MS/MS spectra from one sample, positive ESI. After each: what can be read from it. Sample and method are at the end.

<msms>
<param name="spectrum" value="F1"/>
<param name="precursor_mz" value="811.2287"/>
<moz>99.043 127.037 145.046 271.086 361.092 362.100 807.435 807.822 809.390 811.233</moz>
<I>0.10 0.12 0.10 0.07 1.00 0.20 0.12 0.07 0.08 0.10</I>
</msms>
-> Ion formula probably C36H43O21+. It comes off at 239 s.
Fragment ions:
- m/z 99.043 C5H7O2+
- m/z 361.092 C18H17O8+
- m/z 811.233 precursor

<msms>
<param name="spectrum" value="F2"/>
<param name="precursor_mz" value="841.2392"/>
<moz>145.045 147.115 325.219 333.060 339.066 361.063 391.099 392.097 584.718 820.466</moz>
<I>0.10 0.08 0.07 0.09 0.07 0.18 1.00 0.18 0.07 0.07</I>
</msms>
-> Ion formula probably C37H45O22+. A better scan would help confirm this. It comes off at 252 s.
Fragment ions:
- m/z 325.219 C15H33O7+
- m/z 333.060 C16H13O8+
- m/z 391.099 C19H19O9+

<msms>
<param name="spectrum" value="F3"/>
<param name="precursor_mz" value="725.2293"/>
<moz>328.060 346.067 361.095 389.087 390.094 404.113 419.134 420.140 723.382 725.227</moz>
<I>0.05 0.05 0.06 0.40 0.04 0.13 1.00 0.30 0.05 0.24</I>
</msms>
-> Tentatively Natsudaidain 3-(4-O-3-hydroxy-3-methylglutaroylglucoside), COc1ccc(-c2oc3c(OC)c(OC)c(OC)c(OC)c3c(=O)c2OC2OC(CO)C(OC(=O)CC(C)(O)CC(=O)O)C(O)C2O)cc1OC or a related isomer (C33H40O18, [M+H]+). It comes off at 244 s.
Candidates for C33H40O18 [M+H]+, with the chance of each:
- Natsudaidain 3-(4-O-3-hydroxy-3-methylglutaroylglucoside), COc1ccc(-c2oc3c(OC)c(OC)c(OC)c(OC)c3c(=O)c2OC2OC(CO)C(OC(=O)CC(C)(O)CC(=O)O)C(O)C2O)cc1OC: 43%
- COc1ccc(-c2oc3c(OC)c(OC)c(OC)c(OC)c3c(=O)c2OC2OC(COC(=O)CC(C)(O)CC(=O)O)C(O)C(O)C2O)cc1OC: 36%
- something else: 21%
Fragment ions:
- m/z 361.095 C11H21O13+
- m/z 389.087 C19H17O9+
- m/z 725.227 precursor

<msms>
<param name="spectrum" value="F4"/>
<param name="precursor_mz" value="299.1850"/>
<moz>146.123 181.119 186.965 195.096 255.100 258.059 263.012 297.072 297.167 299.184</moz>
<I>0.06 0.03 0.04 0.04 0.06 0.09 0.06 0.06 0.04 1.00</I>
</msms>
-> Ion formula probably C16H27O5+. A better scan would help confirm this. It comes off at 239 s.

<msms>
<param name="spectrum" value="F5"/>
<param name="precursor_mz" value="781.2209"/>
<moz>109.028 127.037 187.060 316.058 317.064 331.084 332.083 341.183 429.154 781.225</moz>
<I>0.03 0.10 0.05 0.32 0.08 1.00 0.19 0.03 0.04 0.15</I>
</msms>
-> Ion formula probably C35H41O20+. It comes off at 224 s.
Fragment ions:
- m/z 187.060 C8H11O5+
- m/z 317.064 C16H13O7+
- m/z 331.084 C10H19O12+
- m/z 781.225 precursor

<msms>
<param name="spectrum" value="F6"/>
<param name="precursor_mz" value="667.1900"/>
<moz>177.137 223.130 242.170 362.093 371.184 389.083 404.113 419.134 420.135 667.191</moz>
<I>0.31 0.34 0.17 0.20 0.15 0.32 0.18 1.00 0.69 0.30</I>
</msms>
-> Ion formula probably C30H35O17+. A better scan would help confirm this. It comes off at 249 s.
Fragment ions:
- m/z 371.184 C22H27O5+
- m/z 389.083 C19H17O9+
- m/z 419.134 C21H23O9+
- m/z 667.191 precursor

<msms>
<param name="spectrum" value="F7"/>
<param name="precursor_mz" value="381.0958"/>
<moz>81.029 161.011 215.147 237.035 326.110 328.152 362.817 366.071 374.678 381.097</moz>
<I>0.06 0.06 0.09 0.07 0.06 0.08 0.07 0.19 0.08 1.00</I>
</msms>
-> Ion formula probably C19H18NaO7+. A better scan would help confirm this. It comes off at 244 s.

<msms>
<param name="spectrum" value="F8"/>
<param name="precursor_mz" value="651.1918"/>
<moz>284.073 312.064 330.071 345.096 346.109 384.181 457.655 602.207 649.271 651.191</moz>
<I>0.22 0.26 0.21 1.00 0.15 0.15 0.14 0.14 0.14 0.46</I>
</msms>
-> Ion formula probably C30H35O16+. It comes off at 233 s.
Fragment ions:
- m/z 345.096 C18H17O7+
- m/z 651.191 precursor

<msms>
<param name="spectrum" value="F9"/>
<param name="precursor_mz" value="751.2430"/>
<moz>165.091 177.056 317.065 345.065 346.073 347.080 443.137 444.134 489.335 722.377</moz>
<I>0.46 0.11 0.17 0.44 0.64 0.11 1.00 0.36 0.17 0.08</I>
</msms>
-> Ion formula probably C33H44NaO18+. A better scan would help confirm this. It comes off at 240 s.
Fragment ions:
- m/z 165.091 C10H13O2+
- m/z 177.056 C10H9O3+

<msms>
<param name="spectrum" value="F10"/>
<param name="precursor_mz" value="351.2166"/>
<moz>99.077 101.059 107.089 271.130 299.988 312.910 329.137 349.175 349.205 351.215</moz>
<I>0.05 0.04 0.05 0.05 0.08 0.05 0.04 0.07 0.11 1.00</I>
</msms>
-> Ion formula probably C20H31O5+. A better scan would help confirm this. It comes off at 249 s.

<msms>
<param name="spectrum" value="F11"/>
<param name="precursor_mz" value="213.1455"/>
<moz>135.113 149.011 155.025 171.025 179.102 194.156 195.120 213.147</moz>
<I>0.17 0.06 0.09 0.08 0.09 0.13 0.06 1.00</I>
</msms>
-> Ion formula probably C10H22NaO3+. Another ion of the same compound would help confirm this. It comes off at 240 s.

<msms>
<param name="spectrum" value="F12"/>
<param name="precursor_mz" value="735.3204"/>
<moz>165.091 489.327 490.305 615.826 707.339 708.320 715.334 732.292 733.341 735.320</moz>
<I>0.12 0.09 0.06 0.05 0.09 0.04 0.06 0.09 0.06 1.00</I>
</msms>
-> Tentatively Citrusin II, CC1NC(=O)C2CCCN2C(=O)CNC(=O)CNC(=O)C(Cc2c[nH]c3ccccc23)NC(=O)C(Cc2ccccc2)NC(=O)C2CCCN2C1=O or a related isomer (C37H44N8O7, [M+Na]+). A better scan would help confirm this. It comes off at 238 s.
Fragment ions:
- m/z 165.091 C10H13O2+
- m/z 735.320 precursor

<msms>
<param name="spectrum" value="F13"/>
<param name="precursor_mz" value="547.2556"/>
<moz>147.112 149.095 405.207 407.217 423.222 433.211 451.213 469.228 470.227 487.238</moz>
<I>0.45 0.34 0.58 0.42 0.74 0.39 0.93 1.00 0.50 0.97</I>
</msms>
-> Ion formula probably C29H39O10+. A better scan would help confirm this. It comes off at 221 s.

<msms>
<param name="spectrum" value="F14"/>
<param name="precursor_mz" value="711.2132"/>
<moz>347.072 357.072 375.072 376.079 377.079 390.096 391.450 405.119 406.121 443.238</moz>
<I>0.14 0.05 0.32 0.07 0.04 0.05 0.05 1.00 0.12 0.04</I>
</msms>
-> Ion C32H39O18+, likely [M+H]+ of C32H38O18; structure open. It comes off at 221 s.
Fragment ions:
- m/z 443.238 C26H35O6+

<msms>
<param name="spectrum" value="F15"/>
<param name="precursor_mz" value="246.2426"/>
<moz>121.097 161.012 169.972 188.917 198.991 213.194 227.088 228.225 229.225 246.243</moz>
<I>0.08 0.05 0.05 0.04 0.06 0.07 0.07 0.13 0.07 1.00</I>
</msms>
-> Ion formula probably C14H32NO2+. A better scan would help confirm this. It comes off at 253 s.

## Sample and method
Organism: Citrus sinensis
MS platform: maXis 4G
Run details: extract: ethanol (100%); material: leaf
Title: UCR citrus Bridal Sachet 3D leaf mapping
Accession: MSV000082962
